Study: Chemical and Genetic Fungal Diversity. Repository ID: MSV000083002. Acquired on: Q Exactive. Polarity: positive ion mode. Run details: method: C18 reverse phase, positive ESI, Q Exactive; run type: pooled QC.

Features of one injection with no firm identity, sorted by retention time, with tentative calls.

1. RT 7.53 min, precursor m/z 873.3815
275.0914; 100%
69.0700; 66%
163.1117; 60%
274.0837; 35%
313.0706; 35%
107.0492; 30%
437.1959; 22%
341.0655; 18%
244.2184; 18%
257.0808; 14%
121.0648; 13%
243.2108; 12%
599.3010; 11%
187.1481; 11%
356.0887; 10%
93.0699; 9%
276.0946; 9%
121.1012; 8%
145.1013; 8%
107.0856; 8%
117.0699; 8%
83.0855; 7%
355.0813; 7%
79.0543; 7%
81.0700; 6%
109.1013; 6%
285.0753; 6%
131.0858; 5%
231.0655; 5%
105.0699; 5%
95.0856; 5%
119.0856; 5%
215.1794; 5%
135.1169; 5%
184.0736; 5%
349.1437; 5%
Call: By mass alone: 163.1117 C11H15O+, 145.1013 C11H13+, 131.0858 C10H11+, 121.1012 C9H13+, 121.0648 C8H9O+, 119.0856 C9H11+, 117.0699 C9H9+, 109.1013 C8H13+, 107.0856 C8H11+, 107.0492 C7H7O+, 105.0699 C8H9+, 95.0856 C7H11+, 93.0699 C7H9+, 83.0855 C6H11+, 81.0700 C6H9+, 79.0543 C6H7+, 69.0700 C5H9+.

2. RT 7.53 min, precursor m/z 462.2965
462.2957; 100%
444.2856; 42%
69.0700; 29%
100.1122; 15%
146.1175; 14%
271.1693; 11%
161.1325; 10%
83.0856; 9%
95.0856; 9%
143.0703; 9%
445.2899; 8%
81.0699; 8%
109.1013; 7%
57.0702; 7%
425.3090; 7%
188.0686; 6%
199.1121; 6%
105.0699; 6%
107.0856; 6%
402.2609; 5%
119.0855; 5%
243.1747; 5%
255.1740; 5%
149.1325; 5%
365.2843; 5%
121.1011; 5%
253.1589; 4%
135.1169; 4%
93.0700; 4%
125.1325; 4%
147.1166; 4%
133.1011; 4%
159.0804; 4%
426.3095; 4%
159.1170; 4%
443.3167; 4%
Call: Ion formula probably C28H41NNaO3+. This ion alone may not settle the call.
Assigned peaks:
  462.2957 = precursor
  365.2843 = C26H37O+ loss of C2H4NNaO2
  271.1693 = C18H23O2+ loss of C10H18NNaO
  255.1740 = C18H23O+
  253.1589 = C18H21O+
  243.1747 = C17H23O+
  199.1121 = C14H15O+
  188.0686 = C9H11NNaO2+
  161.1325 = C12H17+
  159.1170 = C12H15+
  159.0804 = C11H11O+
  149.1325 = C11H17+
  147.1166 = C11H15+
  146.1175 = C7H16NO2+
  143.0703 = C7H11O3+
  135.1169 = C10H15+
  133.1011 = C10H13+
  125.1325 = C9H17+
  121.1011 = C9H13+
  119.0855 = C9H11+
  109.1013 = C8H13+
  107.0856 = C8H11+
  105.0699 = C8H9+
  100.1122 = C6H14N+
  95.0856 = C7H11+
  93.0700 = C7H9+
  83.0856 = C6H11+
  81.0699 = C6H9+
  69.0700 = C5H9+
  57.0702 = C4H9+

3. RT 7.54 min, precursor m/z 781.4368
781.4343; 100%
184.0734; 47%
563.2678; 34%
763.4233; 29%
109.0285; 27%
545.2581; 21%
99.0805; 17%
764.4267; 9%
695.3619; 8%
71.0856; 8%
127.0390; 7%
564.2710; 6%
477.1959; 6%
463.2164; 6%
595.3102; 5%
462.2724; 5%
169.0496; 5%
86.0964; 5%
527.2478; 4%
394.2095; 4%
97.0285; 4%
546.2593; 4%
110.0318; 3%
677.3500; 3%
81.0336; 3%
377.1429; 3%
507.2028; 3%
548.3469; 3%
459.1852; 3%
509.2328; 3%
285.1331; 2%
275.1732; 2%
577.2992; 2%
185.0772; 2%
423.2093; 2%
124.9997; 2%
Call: By mass alone: 169.0496 C8H9O4+, 127.0390 C6H7O3+, 109.0285 C6H5O2+, 99.0805 C6H11O+, 97.0285 C5H5O2+, 86.0964 C5H12N+, 81.0336 C5H5O+, 71.0856 C5H11+.

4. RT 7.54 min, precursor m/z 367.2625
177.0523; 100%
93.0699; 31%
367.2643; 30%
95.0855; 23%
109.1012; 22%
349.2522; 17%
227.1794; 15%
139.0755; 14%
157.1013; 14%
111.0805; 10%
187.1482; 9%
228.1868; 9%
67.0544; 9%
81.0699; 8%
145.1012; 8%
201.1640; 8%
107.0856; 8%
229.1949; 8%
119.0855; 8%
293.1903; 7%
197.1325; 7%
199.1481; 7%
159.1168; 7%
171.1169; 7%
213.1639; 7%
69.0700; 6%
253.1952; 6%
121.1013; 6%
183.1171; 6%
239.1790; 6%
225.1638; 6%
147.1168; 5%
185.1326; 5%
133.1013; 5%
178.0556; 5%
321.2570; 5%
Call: The ion is C25H35O2+.
Assigned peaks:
  367.2643 = precursor
  349.2522 = C25H33O+ loss of H2O
  321.2570 = C24H33+ loss of CH2O2
  293.1903 = C21H25O+ loss of C4H10O
  253.1952 = C19H25+ loss of C6H10O2
  239.1790 = C18H23+ loss of C7H12O2
  229.1949 = C17H25+ loss of C8H10O2
  227.1794 = C17H23+ loss of C8H12O2
  225.1638 = C17H21+ loss of C8H14O2
  213.1639 = C16H21+ loss of C9H14O2
  201.1640 = C15H21+ loss of C10H14O2
  199.1481 = C15H19+ loss of C10H16O2
  197.1325 = C15H17+ loss of C10H18O2
  187.1482 = C14H19+ loss of C11H16O2
  185.1326 = C14H17+ loss of C11H18O2
  183.1171 = C14H15+ loss of C11H20O2
  171.1169 = C13H15+ loss of C12H20O2
  159.1168 = C12H15+
  157.1013 = C12H13+
  147.1168 = C11H15+
  145.1012 = C11H13+
  139.0755 = C8H11O2+
  133.1013 = C10H13+
  121.1013 = C9H13+
  119.0855 = C9H11+
  111.0805 = C7H11O+
  109.1012 = C8H13+
  107.0856 = C8H11+
  95.0855 = C7H11+
  93.0699 = C7H9+
  81.0699 = C6H9+
  69.0700 = C5H9+
  67.0544 = C5H7+

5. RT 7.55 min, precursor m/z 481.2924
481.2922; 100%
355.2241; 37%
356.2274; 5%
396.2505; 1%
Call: Likely formula C28H42O5 ([M+Na]+, ion C28H42NaO5+). Likely class: Prenol lipids.
Possible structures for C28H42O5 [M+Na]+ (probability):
  Chaxine B, CC(C)C(C)C=CC(C)C1CCC2C(=CC(=O)OC3(C)CCC(O)CC3=O)C(=O)CCC21C (0.30)
  CC(C)C(C)C=CC(C)C1CCC2C(=CC(=O)OC3CCC(C)(O)C(=O)C3)C(=O)CCC21C (0.05)
  not listed (0.65)
Assigned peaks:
  481.2922 = precursor
  355.2241 = C21H32NaO3+ loss of C7H10O2

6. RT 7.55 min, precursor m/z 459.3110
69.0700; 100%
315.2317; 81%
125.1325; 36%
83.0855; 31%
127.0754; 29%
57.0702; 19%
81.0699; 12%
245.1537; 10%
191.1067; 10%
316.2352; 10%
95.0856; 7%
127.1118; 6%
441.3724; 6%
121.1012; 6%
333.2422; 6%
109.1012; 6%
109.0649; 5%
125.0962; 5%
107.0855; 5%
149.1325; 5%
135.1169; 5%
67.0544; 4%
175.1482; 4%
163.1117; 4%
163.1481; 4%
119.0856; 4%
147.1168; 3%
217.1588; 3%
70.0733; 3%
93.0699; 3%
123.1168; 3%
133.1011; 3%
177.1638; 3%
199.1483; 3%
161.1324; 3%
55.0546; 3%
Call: [M+H]+ of C28H42O5; a weak lead is Chaxine B, CC(C)C(C)C=CC(C)C1CCC2C(=CC(=O)OC3(C)CCC(O)CC3=O)C(=O)CCC21C or something close to it. Likely class: Prenol lipids.
Possible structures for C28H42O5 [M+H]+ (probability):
  Chaxine B, CC(C)C(C)C=CC(C)C1CCC2C(=CC(=O)OC3(C)CCC(O)CC3=O)C(=O)CCC21C (0.38)
  CC(C)C(C)C=CC(C)C1CCC2C(=CC(=O)OC3CCC(C)(O)C(=O)C3)C(=O)CCC21C (0.22)
  not listed (0.40)
Assigned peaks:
  333.2422 = C21H33O3+ loss of C7H10O2
  315.2317 = C21H31O2+ loss of C7H12O3
  245.1537 = C16H21O2+
  191.1067 = C12H15O2+
  175.1482 = C13H19+
  149.1325 = C11H17+
  135.1169 = C10H15+
  127.1118 = C8H15O+
  127.0754 = C7H11O2+
  125.1325 = C9H17+
  125.0962 = C8H13O+
  121.1012 = C9H13+
  109.1012 = C8H13+
  109.0649 = C7H9O+
  107.0855 = C8H11+
  95.0856 = C7H11+
  83.0855 = C6H11+
  81.0699 = C6H9+
  69.0700 = C5H9+
  67.0544 = C5H7+
  57.0702 = C4H9+

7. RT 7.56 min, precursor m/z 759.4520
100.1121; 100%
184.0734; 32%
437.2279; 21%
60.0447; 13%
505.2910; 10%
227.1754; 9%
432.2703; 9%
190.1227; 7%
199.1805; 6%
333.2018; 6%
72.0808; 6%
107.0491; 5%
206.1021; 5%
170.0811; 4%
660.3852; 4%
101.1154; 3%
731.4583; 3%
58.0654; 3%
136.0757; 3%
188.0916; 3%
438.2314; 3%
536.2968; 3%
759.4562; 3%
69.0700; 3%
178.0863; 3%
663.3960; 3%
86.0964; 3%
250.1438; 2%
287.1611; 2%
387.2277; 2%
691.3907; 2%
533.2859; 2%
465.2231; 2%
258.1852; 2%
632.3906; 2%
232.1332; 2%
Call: By mass alone: 107.0491 C7H7O+, 100.1121 C6H14N+, 72.0808 C4H10N+, 60.0447 C2H6NO+.

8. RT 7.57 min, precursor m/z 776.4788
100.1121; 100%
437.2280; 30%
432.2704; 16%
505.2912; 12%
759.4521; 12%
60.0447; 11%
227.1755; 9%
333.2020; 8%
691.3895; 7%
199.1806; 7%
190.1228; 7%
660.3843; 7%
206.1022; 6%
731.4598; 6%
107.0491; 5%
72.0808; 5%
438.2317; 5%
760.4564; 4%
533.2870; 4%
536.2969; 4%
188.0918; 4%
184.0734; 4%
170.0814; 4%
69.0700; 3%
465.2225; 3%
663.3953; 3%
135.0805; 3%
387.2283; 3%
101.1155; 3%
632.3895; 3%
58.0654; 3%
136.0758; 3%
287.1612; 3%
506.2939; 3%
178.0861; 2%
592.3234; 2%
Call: Neutral losses: NH3 to 759.4521. By mass alone: 107.0491 C7H7O+, 100.1121 C6H14N+, 60.0447 C2H6NO+.

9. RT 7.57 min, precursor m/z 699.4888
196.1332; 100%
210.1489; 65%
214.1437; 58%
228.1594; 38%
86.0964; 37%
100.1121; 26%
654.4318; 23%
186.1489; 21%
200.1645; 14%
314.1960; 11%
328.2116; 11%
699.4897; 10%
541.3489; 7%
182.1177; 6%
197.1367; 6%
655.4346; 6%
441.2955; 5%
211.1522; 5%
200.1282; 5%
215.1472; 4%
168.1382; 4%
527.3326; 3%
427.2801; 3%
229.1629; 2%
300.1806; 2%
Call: Ion formula probably C36H67N4O9+.
Assigned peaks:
  699.4897 = precursor
  654.4318 = C34H60N3O9+ loss of C2H7N
  541.3489 = C28H49N2O8+ loss of C8H18N2O
  441.2955 = C23H41N2O6+
  328.2116 = C17H30NO5+
  314.1960 = C16H28NO5+
  228.1594 = C12H22NO3+
  214.1437 = C11H20NO3+
  210.1489 = C12H20NO2+
  200.1645 = C11H22NO2+
  200.1282 = C10H18NO3+
  196.1332 = C11H18NO2+
  186.1489 = C10H20NO2+
  182.1177 = C10H16NO2+
  100.1121 = C6H14N+
  86.0964 = C5H12N+

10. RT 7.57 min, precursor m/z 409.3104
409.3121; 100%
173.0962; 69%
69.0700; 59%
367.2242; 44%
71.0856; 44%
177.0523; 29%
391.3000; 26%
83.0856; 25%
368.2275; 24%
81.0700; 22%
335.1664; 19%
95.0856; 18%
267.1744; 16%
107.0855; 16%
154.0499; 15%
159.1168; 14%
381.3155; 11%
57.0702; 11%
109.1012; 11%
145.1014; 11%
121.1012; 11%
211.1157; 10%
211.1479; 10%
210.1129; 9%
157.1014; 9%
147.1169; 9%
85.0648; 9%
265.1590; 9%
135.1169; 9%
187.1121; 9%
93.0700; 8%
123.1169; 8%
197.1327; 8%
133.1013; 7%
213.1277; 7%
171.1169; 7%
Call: The ion is C28H41O2+. A better scan would help confirm this.
Assigned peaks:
  409.3121 = precursor
  391.3000 = C28H39O+ loss of H2O
  381.3155 = C27H41O+ loss of CO
  267.1744 = C19H23O+ loss of C9H18O
  265.1590 = C19H21O+ loss of C9H20O
  213.1277 = C15H17O+ loss of C13H24O
  211.1479 = C16H19+ loss of C12H22O2
  197.1327 = C15H17+
  187.1121 = C13H15O+
  173.0962 = C12H13O+
  171.1169 = C13H15+
  159.1168 = C12H15+
  157.1014 = C12H13+
  147.1169 = C11H15+
  145.1014 = C11H13+
  135.1169 = C10H15+
  133.1013 = C10H13+
  123.1169 = C9H15+
  121.1012 = C9H13+
  109.1012 = C8H13+
  107.0855 = C8H11+
  95.0856 = C7H11+
  93.0700 = C7H9+
  85.0648 = C5H9O+
  83.0856 = C6H11+
  81.0700 = C6H9+
  71.0856 = C5H11+
  69.0700 = C5H9+
  57.0702 = C4H9+

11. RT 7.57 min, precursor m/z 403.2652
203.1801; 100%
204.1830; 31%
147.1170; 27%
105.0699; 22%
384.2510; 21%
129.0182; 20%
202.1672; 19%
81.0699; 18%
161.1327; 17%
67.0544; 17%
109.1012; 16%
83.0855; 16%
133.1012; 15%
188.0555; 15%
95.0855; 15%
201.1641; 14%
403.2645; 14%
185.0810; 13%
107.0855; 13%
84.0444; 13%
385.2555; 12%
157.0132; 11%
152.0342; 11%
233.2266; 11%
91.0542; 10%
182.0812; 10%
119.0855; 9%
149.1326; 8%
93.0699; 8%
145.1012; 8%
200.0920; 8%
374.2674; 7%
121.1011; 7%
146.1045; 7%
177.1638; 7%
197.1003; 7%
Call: Neutral losses: H2O to 385.2555. By mass alone: 161.1327 C12H17+, 157.0132 C6H5O5+, 149.1326 C11H17+, 147.1170 C11H15+, 145.1012 C11H13+, 133.1012 C10H13+, 129.0182 C5H5O4+, 121.1011 C9H13+, 119.0855 C9H11+, 109.1012 C8H13+, 107.0855 C8H11+, 105.0699 C8H9+, 95.0855 C7H11+, 93.0699 C7H9+, 91.0542 C7H7+, 84.0444 C4H6NO+, 83.0855 C6H11+, 81.0699 C6H9+, 67.0544 C5H7+.

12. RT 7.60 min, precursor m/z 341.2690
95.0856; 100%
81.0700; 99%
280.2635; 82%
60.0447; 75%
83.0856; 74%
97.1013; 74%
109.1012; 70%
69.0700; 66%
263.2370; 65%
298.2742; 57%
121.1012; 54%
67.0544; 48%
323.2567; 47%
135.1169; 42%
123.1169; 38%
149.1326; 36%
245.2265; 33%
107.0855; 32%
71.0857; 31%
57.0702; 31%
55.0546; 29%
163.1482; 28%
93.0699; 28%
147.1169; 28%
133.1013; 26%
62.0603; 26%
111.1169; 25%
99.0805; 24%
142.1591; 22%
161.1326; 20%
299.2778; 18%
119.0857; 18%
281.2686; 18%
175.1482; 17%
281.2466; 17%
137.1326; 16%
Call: Likely formula C20H36O4 ([M+H]+, ion C20H37O4+).
Assigned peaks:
  281.2466 = C18H33O2+ loss of C2H4O2
  263.2370 = C18H31O+ loss of C2H6O3
  245.2265 = C18H29+ loss of C2H8O4
  175.1482 = C13H19+ loss of C7H18O4
  163.1482 = C12H19+ loss of C8H18O4
  161.1326 = C12H17+ loss of C8H20O4
  149.1326 = C11H17+ loss of C9H20O4
  147.1169 = C11H15+ loss of C9H22O4
  137.1326 = C10H17+
  135.1169 = C10H15+
  133.1013 = C10H13+
  123.1169 = C9H15+
  121.1012 = C9H13+
  119.0857 = C9H11+
  111.1169 = C8H15+
  109.1012 = C8H13+
  107.0855 = C8H11+
  99.0805 = C6H11O+
  97.1013 = C7H13+
  95.0856 = C7H11+
  93.0699 = C7H9+
  83.0856 = C6H11+
  81.0700 = C6H9+
  71.0857 = C5H11+
  69.0700 = C5H9+
  67.0544 = C5H7+
  57.0702 = C4H9+
  55.0546 = C4H7+

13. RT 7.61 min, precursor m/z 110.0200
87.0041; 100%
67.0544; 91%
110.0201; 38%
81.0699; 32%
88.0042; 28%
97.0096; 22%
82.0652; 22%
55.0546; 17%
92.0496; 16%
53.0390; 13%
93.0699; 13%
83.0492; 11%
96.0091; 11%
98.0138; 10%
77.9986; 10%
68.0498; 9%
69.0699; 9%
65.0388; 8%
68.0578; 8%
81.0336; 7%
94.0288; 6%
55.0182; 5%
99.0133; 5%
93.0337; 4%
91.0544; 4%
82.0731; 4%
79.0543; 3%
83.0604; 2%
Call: Reads as magnesium adduct ion (MgC2H4N3O+). A better scan would help confirm this.

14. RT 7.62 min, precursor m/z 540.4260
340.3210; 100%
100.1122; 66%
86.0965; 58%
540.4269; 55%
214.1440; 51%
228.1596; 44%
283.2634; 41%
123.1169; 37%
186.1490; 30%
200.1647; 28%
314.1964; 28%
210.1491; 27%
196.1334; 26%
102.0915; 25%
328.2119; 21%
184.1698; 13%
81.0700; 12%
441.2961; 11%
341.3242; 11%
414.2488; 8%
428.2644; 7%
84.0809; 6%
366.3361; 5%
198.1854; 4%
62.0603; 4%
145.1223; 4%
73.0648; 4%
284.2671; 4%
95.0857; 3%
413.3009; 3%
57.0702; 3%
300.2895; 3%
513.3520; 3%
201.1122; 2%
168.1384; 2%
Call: Ion formula probably C31H58NO6+.
Assigned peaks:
  540.4269 = precursor
  366.3361 = C23H44NO2+ loss of C8H14O4
  340.3210 = C21H42NO2+
  328.2119 = C17H30NO5+
  314.1964 = C16H28NO5+
  283.2634 = C18H35O2+
  228.1596 = C12H22NO3+
  214.1440 = C11H20NO3+
  210.1491 = C12H20NO2+
  200.1647 = C11H22NO2+
  198.1854 = C12H24NO+
  196.1334 = C11H18NO2+
  186.1490 = C10H20NO2+
  184.1698 = C11H22NO+
  123.1169 = C9H15+
  102.0915 = C5H12NO+
  100.1122 = C6H14N+
  86.0965 = C5H12N+
  84.0809 = C5H10N+
  81.0700 = C6H9+

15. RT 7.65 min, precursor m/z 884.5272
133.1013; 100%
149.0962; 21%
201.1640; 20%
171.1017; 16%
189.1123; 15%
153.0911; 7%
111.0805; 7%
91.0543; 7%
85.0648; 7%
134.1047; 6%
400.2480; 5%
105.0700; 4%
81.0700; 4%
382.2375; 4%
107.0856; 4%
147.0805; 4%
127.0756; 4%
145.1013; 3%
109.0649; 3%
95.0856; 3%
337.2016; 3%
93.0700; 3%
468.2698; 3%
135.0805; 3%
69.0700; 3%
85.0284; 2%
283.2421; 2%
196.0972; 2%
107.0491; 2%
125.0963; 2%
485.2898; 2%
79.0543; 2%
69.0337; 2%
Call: Likely formula C24H35NO6 ([2M+NH4]+, ion C48H74N3O12+). This ion alone may not settle the call.
Assigned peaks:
  400.2480 = C24H34NO4+
  382.2375 = C24H32NO3+
  201.1640 = C15H21+
  189.1123 = C9H17O4+
  171.1017 = C9H15O3+
  153.0911 = C9H13O2+
  149.0962 = C10H13O+
  133.1013 = C10H13+
  111.0805 = C7H11O+
  105.0700 = C8H9+
  91.0543 = C7H7+
  85.0648 = C5H9O+
  81.0700 = C6H9+

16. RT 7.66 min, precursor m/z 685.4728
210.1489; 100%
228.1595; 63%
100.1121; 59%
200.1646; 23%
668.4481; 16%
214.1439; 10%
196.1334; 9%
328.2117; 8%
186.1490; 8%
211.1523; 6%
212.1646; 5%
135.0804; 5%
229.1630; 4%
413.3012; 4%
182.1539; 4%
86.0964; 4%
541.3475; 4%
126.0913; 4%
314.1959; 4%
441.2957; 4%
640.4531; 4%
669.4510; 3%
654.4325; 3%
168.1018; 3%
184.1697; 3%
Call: Likely formula C35H61N3O9 ([M+NH4]+, ion C35H65N4O9+). Likely class: Peptidomimetics.
Possible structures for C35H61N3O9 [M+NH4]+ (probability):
  Enniatin A1, CCC(C)C1C(=O)OC(C(C)C)C(=O)N(C)C(C(C)CC)C(=O)OC(C(C)C)C(=O)N(C)C(C(C)C)C(=O)OC(C(C)C)C(=O)N1C (0.10)
  CCC(C)C1C(=O)OC(C(C)C)C(=O)N(C)C(CC(C)C)C(=O)OC(C(C)C)C(=O)N(C)C(C(C)C)C(=O)OC(C(C)C)C(=O)N1C (0.03)
  not listed (0.87)
Assigned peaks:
  668.4481 = C35H62N3O9+ loss of NH3
  541.3475 = C28H49N2O8+ loss of C7H16N2O
  413.3012 = C22H41N2O5+
  328.2117 = C17H30NO5+
  228.1595 = C12H22NO3+
  214.1439 = C11H20NO3+
  212.1646 = C12H22NO2+
  210.1489 = C12H20NO2+
  200.1646 = C11H22NO2+
  196.1334 = C11H18NO2+
  186.1490 = C10H20NO2+
  182.1539 = C11H20NO+
  135.0804 = C9H11O+
  100.1121 = C6H14N+
  86.0964 = C5H12N+
